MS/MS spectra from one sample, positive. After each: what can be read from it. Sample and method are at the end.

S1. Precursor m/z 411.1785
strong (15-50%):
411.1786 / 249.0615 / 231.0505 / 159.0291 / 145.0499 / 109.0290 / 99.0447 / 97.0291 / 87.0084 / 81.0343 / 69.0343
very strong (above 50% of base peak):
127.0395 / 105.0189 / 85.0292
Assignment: Tentative formulas, best first: C17H32O9P+, score 0.52. If right, neutral C17H31O9P, [M+H]+. Under C17H32O9P+: fragment formulas: 159.0291 C6H7O5+, 145.0499 C6H9O4+, 127.0395 C6H7O3+, 109.0290 C6H5O2+, 105.0189 C3H5O4+, 99.0447 C5H7O2+, 97.0291 C5H5O2+, 87.0084 C3H3O3+, 85.0292 C4H5O2+, 81.0343 C5H5O+, 69.0343 C4H5O+. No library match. RT = 651 s

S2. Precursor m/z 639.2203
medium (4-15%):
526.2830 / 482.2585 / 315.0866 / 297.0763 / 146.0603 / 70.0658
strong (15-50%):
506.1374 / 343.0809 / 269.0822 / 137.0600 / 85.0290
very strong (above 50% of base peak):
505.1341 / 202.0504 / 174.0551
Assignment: By mass alone: 146.0603 C9H8NO+, 85.0290 C4H5O2+, 70.0658 C4H8N+. No confident formula. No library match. RT = 653 s

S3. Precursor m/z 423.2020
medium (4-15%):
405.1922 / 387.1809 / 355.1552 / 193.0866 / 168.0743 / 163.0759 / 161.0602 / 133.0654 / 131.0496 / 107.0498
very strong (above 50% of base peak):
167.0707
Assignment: Tentatively 5,5'-Dimethoxysecoisolariciresinol, COc1cc(CC(CO)C(CO)Cc2cc(OC)c(O)c(OC)c2)cc(OC)c1O (C22H30O8, [M+H]+). Class: Dibenzylbutane lignans. RT = 644 s.
Possible structures for C22H30O8 [M+H]+ (probability): 5,5'-Dimethoxysecoisolariciresinol, COc1cc(CC(CO)C(CO)Cc2cc(OC)c(O)c(OC)c2)cc(OC)c1O, p=0.55; COc1cc(CC(O)C(O)CC(O)CCc2cc(OC)c(O)c(OC)c2)ccc1O, p=0.04; something else, p=0.41
Annotated peaks: 107.0498 = C7H7O+; 131.0496 = C9H7O+; 133.0654 = C9H9O+; 161.0602 = C10H9O2+; 163.0759 = C10H11O2+; 167.0707 = C9H11O3+; 193.0866 = C11H13O3+; 355.1552 = C21H23O5+; 405.1922 = C22H29O7+

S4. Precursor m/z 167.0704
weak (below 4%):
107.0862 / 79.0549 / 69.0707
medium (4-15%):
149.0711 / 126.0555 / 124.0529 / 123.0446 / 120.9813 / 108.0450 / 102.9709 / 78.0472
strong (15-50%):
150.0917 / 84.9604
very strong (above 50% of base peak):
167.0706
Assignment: Composition C9H11O3+; not identified further. RT = 644 s

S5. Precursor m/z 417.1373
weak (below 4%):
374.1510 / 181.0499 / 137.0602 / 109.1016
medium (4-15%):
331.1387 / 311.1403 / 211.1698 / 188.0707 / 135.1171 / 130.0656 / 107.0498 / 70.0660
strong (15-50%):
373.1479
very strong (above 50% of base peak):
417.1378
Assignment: Precursor loses CO2 to 373.1479, C3H2O3 to 331.1387. By mass alone: 135.1171 C10H15+, 130.0656 C9H8N+, 109.1016 C8H13+, 107.0498 C7H7O+, 70.0660 C4H8N+. Often a marker: 130.0656 (indole methylene), 70.0660 (proline immonium); isomers are possible. No confident formula. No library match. RT = 652 s

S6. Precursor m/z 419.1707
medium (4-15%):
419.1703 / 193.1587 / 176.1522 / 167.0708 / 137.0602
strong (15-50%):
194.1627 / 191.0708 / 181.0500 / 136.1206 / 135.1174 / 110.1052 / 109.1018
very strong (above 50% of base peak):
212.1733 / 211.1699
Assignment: C22H27O8+; most likely C22H26O8 as [M+H]+. No structure assigned. RT = 647 s

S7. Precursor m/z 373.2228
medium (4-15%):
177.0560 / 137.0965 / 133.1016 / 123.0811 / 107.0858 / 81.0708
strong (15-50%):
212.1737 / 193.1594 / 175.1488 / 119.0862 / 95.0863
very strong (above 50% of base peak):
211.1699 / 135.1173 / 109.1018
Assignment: C19H33O7+; most likely C19H32O7 as [M+H]+. No structure assigned. Class: Fatty Acyls. RT = 648 s.
Possible structures for C19H32O7 [M+H]+ (probability): CC1=CC(=O)CC(C)(C)C1CCC(C)OC1OC(CO)C(O)C(O)C1O, p=0.12; something else, p=0.88
Annotated peaks: 81.0708 = C6H9+; 95.0863 = C7H11+; 107.0858 = C8H11+; 109.1018 = C8H13+; 119.0862 = C9H11+; 123.0811 = C8H11O+; 133.1016 = C10H13+; 135.1173 = C10H15+; 137.0965 = C9H13O+; 175.1488 = C13H19+; 177.0560 = C10H9O3+; 193.1594 = C13H21O+; 211.1699 = C13H23O2+

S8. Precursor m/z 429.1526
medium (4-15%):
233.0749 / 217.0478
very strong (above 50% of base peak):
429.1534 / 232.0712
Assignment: Tentatively COc1cc(C(O)C(CO)Oc2c(OC)cc(C=CCO)cc2OC)ccc1O (C21H26O8, [M+Na]+). RT = 652 s.
Possible structures for C21H26O8 [M+Na]+ (probability): COc1cc(C(O)C(CO)Oc2c(OC)cc(C=CCO)cc2OC)ccc1O, p=0.60; COc1ccc(C(O)C(CO)Oc2c(OC)cc(C=CCO)cc2OC)cc1O, p=0.04; something else, p=0.36
Annotated peaks: 217.0478 = C10H10NaO4+; 232.0712 = C11H13NaO4+•; 429.1534 = C21H26NaO8+ precursor

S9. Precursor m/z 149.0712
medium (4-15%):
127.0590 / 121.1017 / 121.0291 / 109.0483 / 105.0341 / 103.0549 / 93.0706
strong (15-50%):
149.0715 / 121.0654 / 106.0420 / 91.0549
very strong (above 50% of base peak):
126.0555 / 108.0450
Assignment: Best ion formula, uncertain: C8H9N2O+. RT = 651 s

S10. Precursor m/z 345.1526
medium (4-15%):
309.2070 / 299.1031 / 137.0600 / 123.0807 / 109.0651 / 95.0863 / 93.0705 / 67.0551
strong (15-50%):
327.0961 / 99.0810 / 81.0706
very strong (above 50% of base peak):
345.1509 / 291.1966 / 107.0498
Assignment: By mass alone: 123.0807 C8H11O+, 109.0651 C7H9O+, 107.0498 C7H7O+, 99.0810 C6H11O+, 95.0863 C7H11+, 93.0705 C7H9+, 81.0706 C6H9+. No confident formula. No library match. RT = 650 s

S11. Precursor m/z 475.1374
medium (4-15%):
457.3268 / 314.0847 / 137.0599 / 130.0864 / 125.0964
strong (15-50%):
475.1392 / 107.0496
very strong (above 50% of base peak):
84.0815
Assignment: By mass alone: 125.0964 C8H13O+, 107.0496 C7H7O+, 84.0815 C5H10N+. Often a marker: 84.0815 (lysine or pipecolate immonium); isomers are possible. No confident formula. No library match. RT = 647 s

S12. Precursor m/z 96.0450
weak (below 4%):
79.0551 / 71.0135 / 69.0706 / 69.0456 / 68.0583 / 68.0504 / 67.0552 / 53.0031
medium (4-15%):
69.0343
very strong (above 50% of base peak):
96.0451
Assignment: Precursor loses HCN to 69.0343, CO to 68.0504. By mass alone: 69.0343 C4H5O+. No confident formula. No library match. RT = 645 s

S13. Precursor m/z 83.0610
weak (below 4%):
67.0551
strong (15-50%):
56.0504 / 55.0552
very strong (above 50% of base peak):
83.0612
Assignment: Best ion formula, uncertain: C4H7N2+. RT = 649 s.
Possible structures for C4H6N2 [M+H]+ (probability): Fomepizole, Cc1cn[nH]c1, p=0.09; 4-methylimidazole, Cc1cnc[nH]1, p=0.07; 1-Methylimidazole, Cn1ccnc1, p=0.05; 2-Methylimidazole, Cc1ncc[nH]1, p=0.04; something else, p=0.75
Annotated peaks: 56.0504 = C3H6N+; 83.0612 = C4H7N2+ precursor

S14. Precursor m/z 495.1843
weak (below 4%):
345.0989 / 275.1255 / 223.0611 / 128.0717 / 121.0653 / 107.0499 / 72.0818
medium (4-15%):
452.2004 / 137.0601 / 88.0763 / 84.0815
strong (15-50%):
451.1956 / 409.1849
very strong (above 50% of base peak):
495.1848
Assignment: Precursor loses CO2 to 451.1956, C3H2O3 to 409.1849. By mass alone: 128.0717 C6H10NO2+, 121.0653 C8H9O+, 107.0499 C7H7O+, 88.0763 C4H10NO+, 84.0815 C5H10N+. Often a marker: 84.0815 (lysine or pipecolate immonium); isomers are possible. No confident formula. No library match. RT = 651 s

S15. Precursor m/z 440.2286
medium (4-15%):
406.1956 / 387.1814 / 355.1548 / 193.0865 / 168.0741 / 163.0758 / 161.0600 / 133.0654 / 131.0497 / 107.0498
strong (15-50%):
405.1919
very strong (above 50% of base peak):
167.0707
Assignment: Tentatively 5,5'-Dimethoxysecoisolariciresinol, COc1cc(CC(CO)C(CO)Cc2cc(OC)c(O)c(OC)c2)cc(OC)c1O (C22H30O8, [M+NH4]+). Class: Dibenzylbutane lignans. RT = 643 s.
Possible structures for C22H30O8 [M+NH4]+ (probability): 5,5'-Dimethoxysecoisolariciresinol, COc1cc(CC(CO)C(CO)Cc2cc(OC)c(O)c(OC)c2)cc(OC)c1O, p=0.53; something else, p=0.47
Annotated peaks: 107.0498 = C7H7O+; 131.0497 = C9H7O+; 133.0654 = C9H9O+; 161.0600 = C10H9O2+; 163.0758 = C10H11O2+; 167.0707 = C9H11O3+; 193.0865 = C11H13O3+; 355.1548 = C21H23O5+; 387.1814 = C22H27O6+; 405.1919 = C22H29O7+

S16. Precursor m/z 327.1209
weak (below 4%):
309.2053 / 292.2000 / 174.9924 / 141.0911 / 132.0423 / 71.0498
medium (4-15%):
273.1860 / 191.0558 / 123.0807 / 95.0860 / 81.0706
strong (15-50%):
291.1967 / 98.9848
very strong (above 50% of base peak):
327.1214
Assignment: Best ion formula, uncertain: C14H24KO6+. Another ion of the same compound would help confirm this. RT = 646 s.
Annotated peaks: 71.0498 = C4H7O+; 81.0706 = C6H9+; 95.0860 = C7H11+; 98.9848 = C2H4KO2+; 123.0807 = C8H11O+; 141.0911 = C8H13O2+; 191.0558 = C7H11O6+; 327.1214 = C14H24KO6+ precursor

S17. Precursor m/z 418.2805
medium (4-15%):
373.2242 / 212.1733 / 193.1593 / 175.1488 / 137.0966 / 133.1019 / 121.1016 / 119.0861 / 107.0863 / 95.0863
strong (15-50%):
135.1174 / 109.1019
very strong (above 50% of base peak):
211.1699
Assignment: C21H40NO7+; most likely C21H36O7 as [M+NH4]+. No structure assigned. RT = 649 s.
Annotated peaks: 95.0863 = C7H11+; 107.0863 = C8H11+; 109.1019 = C8H13+; 119.0861 = C9H11+; 121.1016 = C9H13+; 133.1019 = C10H13+; 135.1174 = C10H15+; 137.0966 = C9H13O+; 175.1488 = C13H19+; 193.1593 = C13H21O+; 211.1699 = C13H23O2+; 373.2242 = C19H33O7+

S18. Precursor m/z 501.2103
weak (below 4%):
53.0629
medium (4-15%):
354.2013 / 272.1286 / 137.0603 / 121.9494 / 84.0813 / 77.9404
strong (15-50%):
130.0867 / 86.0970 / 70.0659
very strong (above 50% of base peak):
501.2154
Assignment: By mass alone: 137.0603 C8H9O2+, 130.0867 C6H12NO2+, 86.0970 C5H12N+, 84.0813 C5H10N+, 70.0659 C4H8N+. Often a marker: 86.0970 (leucine or isoleucine immonium), 84.0813 (lysine or pipecolate immonium), 70.0659 (proline immonium); isomers are possible. No confident formula. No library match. RT = 650 s

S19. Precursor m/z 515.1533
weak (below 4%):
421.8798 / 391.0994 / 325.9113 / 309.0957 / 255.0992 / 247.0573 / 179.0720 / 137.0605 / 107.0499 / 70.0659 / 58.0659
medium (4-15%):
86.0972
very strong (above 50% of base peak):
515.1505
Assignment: By mass alone: 137.0605 C8H9O2+, 107.0499 C7H7O+, 86.0972 C5H12N+, 70.0659 C4H8N+, 58.0659 C3H8N+. Often a marker: 86.0972 (leucine or isoleucine immonium), 70.0659 (proline immonium); isomers are possible. No confident formula. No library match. RT = 653 s

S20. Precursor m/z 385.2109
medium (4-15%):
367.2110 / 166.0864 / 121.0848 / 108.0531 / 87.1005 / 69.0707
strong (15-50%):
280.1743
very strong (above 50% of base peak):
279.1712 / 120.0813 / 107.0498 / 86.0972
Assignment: By mass alone: 120.0813 C8H10N+, 107.0498 C7H7O+, 86.0972 C5H12N+, 69.0707 C5H9+. Often a marker: 120.0813 (phenylalanine immonium), 86.0972 (leucine or isoleucine immonium); isomers are possible. No confident formula. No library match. RT = 652 s

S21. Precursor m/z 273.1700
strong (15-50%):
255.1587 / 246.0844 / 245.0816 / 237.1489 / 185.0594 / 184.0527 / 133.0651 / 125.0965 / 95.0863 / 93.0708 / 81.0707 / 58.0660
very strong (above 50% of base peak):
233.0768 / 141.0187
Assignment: Best ion formula, uncertain: C14H25O5+. RT = 654 s.
Possible structures for C14H24O5 [M+H]+ (probability): COC1OC2(C)CCC3CCCC(CCO)C31OO2, p=0.20; COC1OC2(C)OC13C(CCO)CCCC3CC2O, p=0.04; something else, p=0.76
Annotated peaks: 81.0707 = C6H9+; 93.0708 = C7H9+; 95.0863 = C7H11+; 125.0965 = C8H13O+; 133.0651 = C9H9O+; 141.0187 = C6H5O4+; 237.1489 = C14H21O3+

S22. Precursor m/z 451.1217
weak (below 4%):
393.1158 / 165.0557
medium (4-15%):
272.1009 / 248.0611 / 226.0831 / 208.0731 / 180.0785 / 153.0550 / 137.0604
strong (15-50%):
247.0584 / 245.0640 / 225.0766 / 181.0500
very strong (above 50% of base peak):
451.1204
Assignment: By mass alone: 153.0550 C8H9O3+, 137.0604 C8H9O2+. No confident formula. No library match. RT = 647 s

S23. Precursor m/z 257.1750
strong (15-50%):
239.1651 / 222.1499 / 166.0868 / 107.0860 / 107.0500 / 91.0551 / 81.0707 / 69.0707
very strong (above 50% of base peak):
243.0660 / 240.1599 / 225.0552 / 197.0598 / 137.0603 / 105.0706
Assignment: Precursor loses H2O to 239.1651. By mass alone: 107.0860 C8H11+, 81.0707 C6H9+. No confident formula. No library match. RT = 652 s

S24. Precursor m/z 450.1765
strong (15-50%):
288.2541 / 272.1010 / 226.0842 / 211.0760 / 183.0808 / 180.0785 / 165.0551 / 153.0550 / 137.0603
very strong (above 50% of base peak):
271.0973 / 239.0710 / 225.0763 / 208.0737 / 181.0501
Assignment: C22H28NO9+; most likely C22H24O9 as [M+NH4]+. No structure assigned. RT = 649 s.
Annotated peaks: 137.0603 = C8H9O2+; 153.0550 = C8H9O3+; 165.0551 = C9H9O3+; 180.0785 = C10H12O3+•; 181.0501 = C9H9O4+; 183.0808 = C13H11O+; 208.0737 = C11H12O4+•; 211.0760 = C14H11O2+; 225.0763 = C11H13O5+; 226.0842 = C11H14O5+•; 239.0710 = C15H11O3+; 271.0973 = C16H15O4+

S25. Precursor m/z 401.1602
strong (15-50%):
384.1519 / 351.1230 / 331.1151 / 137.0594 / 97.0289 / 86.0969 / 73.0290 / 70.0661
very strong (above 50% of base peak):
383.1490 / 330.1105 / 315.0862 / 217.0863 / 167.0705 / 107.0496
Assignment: By mass alone: 107.0496 C7H7O+, 97.0289 C5H5O2+, 86.0969 C5H12N+, 73.0290 C3H5O2+. Often a marker: 86.0969 (leucine or isoleucine immonium); isomers are possible. No confident formula. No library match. RT = 648 s

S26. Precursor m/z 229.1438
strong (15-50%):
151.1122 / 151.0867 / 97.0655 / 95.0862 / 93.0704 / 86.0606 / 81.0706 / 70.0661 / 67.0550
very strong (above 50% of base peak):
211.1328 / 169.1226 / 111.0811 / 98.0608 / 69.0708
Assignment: Precursor loses H2O to 211.1328, C2H4O2 to 169.1226. By mass alone: 151.1122 C10H15O+, 111.0811 C7H11O+, 97.0655 C6H9O+, 95.0862 C7H11+, 93.0704 C7H9+, 81.0706 C6H9+, 67.0550 C5H7+. No confident formula. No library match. RT = 647 s

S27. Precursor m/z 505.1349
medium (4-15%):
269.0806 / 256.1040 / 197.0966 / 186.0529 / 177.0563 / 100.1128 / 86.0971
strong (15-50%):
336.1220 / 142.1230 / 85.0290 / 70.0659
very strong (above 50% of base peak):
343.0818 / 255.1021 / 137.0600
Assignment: Precursor loses C6H10O5 to 343.0818. By mass alone: 142.1230 C8H16NO+, 100.1128 C6H14N+, 86.0971 C5H12N+, 85.0290 C4H5O2+, 70.0659 C4H8N+. Often a marker: 70.0659 (proline immonium); isomers are possible. No confident formula. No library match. RT = 653 s

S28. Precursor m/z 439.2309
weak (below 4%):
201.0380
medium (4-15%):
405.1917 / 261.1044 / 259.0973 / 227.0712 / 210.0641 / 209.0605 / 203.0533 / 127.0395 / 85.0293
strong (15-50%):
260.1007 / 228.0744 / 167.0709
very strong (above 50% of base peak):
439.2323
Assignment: By mass alone: 127.0395 C6H7O3+, 85.0293 C4H5O2+. No confident formula. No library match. RT = 650 s

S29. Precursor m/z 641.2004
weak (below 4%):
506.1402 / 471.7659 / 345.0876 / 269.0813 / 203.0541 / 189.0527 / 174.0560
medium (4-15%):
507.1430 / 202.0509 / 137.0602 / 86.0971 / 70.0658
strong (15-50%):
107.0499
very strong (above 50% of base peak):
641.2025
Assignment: By mass alone: 107.0499 C7H7O+, 86.0971 C5H12N+, 70.0658 C4H8N+. Often a marker: 86.0971 (leucine or isoleucine immonium), 70.0658 (proline immonium); isomers are possible. No confident formula. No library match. RT = 651 s

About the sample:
Organism: Cyrtopodium glutiniferum
Instrument: Q Exactive Plus
Preparation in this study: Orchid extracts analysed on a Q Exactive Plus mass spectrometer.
Study design: Extracts of the orchid Cyrtopodium glutiniferum from the Brazilian Atlantic Forest were profiled by LC-MS for bioprospecting of potentially therapeutic compounds. Runs come from two sample groups, each with three samples injected in triplicate.
Dataset: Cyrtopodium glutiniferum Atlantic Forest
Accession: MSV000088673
